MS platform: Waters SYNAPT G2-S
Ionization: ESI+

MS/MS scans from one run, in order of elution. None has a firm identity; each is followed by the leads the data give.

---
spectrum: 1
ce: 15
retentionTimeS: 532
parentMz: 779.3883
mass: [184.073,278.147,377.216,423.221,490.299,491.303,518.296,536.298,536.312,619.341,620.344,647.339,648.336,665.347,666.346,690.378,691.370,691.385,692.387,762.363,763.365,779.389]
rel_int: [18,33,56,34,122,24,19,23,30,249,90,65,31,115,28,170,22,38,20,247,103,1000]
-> Fragment formulas: 762.363 C33H53N7NaO12+, 691.370 C33H51N6O10+, 184.073 C10H11NNaO+. Best ion formula, uncertain: C33H56N8NaO12+. Estimated probability 0.50.

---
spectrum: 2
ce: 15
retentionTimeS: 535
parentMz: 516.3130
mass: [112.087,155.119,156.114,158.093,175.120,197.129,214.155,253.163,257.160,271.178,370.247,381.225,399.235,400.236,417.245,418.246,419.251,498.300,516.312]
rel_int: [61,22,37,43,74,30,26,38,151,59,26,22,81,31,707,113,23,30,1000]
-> Main product ions: 417.245 C17H33N6O6+, 399.235 C17H31N6O5+. C22H42N7O7+; most likely C22H41N7O7 as [M+H]+. No structure assigned. Estimated probability 0.86.

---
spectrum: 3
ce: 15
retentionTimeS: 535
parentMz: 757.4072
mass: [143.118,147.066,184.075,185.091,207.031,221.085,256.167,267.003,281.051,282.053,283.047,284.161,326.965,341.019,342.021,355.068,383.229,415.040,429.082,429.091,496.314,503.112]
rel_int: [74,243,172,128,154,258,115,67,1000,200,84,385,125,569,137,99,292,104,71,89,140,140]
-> Reads as siloxane background ion. Estimated probability 0.95.

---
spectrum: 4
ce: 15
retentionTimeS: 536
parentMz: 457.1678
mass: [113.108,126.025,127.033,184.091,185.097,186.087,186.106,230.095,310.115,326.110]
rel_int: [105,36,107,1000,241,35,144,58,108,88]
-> Small ions: 113.108 C6H13N2+. Ranked ion formulas (unconfirmed): C18H29N6O4S2+ (95% of fragment height). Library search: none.

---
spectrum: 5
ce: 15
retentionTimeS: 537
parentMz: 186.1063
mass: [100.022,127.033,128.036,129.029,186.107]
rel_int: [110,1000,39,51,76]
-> Losses from the precursor: C3H9N to 127.033. Best ion formula, uncertain: C8H16N3S+. Estimated probability 0.81.

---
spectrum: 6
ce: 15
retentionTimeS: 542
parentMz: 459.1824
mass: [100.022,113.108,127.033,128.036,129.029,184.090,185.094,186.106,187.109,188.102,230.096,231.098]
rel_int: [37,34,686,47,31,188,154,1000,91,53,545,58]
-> Main product ions: 230.096 C9H16N3O2S+, 186.106 C8H16N3S+, 184.090 C8H14N3S+, 127.033 C5H7N2S+. Best ion formula, uncertain: C18H31N6O4S2+. Estimated probability 0.57.

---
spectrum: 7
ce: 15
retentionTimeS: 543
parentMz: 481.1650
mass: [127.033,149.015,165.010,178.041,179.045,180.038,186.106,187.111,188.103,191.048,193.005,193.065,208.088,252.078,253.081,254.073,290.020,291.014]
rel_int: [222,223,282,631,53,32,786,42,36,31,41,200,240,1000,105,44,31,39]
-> Tentatively Ergothioneine, C[N+](C)(C)C(Cc1cnc([S-])[nH]1)C(=O)O (C9H15N3O2S, [2M+Na]+). Class: Carboxylic acids and derivatives. This ion alone may not settle the call. Estimated probability 0.52.

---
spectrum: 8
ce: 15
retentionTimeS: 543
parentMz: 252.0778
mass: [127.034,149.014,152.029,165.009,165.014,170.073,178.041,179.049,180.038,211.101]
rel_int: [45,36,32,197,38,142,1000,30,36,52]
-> Tentatively Ergothioneine, C[N+](C)(C)C(Cc1cnc([S-])[nH]1)C(=O)O (C9H15N3O2S, [M+Na]+). This ion alone may not settle the call. Estimated probability 0.68.

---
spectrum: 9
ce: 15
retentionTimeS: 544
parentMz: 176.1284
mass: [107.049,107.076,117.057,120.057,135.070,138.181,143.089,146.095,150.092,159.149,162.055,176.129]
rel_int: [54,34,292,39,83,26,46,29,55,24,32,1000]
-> Best ion formula, uncertain: C8H18NO3+. This scan alone may not settle the call.

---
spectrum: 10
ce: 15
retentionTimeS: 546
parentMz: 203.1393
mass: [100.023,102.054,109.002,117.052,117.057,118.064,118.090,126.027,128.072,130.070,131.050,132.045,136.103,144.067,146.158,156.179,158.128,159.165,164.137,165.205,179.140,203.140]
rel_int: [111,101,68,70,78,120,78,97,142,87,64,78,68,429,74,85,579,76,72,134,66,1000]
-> Losses from the precursor: C3H9N to 144.067. No formula scored well. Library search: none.

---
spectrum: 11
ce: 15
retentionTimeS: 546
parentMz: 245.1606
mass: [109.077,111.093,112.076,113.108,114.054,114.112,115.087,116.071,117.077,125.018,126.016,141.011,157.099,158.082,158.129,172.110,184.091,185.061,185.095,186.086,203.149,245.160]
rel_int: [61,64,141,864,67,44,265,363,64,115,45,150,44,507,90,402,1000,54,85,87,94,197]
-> Best ion formula, uncertain: C10H21N4O3+. The call may need more than this one scan. Estimated probability 0.64.

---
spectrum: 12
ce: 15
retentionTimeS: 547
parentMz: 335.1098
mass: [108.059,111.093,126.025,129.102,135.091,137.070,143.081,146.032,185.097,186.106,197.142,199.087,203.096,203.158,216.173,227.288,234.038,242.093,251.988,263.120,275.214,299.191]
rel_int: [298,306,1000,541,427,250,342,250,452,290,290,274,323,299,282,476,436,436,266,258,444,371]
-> Small ions: 111.093 C6H11N2+. No formula scored well. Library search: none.

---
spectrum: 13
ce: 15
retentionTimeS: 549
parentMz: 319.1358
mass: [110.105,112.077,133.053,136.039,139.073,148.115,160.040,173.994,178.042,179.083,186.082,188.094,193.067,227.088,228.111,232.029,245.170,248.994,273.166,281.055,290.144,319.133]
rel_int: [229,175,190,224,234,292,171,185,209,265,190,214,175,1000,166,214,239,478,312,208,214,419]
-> Losses from the precursor: C6H12O6 to 139.073. No formula scored well. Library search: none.

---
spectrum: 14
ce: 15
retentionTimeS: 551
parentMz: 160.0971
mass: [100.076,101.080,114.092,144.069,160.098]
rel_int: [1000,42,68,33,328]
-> Losses from the precursor: C2H4O2 to 100.076. C7H14NO3+; most likely C7H13NO3 as [M+H]+. No structure assigned. This scan alone may not settle the call. Estimated probability 0.89.
Chance of each structure for C7H13NO3 [M+H]+: C2:0 N-Acyl 5-aminovaleric acid, CC(=O)NCCCCC(=O)O 10%; none of these 90%

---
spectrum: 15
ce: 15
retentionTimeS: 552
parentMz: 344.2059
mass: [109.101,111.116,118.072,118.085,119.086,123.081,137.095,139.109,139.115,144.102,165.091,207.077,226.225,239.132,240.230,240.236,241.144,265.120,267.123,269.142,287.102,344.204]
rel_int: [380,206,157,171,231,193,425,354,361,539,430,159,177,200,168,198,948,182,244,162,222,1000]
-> Small ions: 123.081 C8H11O+, 119.086 C9H11+, 109.101 C8H13+. Ranked ion formulas (unconfirmed): C17H30NO6+ (50% of fragment height). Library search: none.
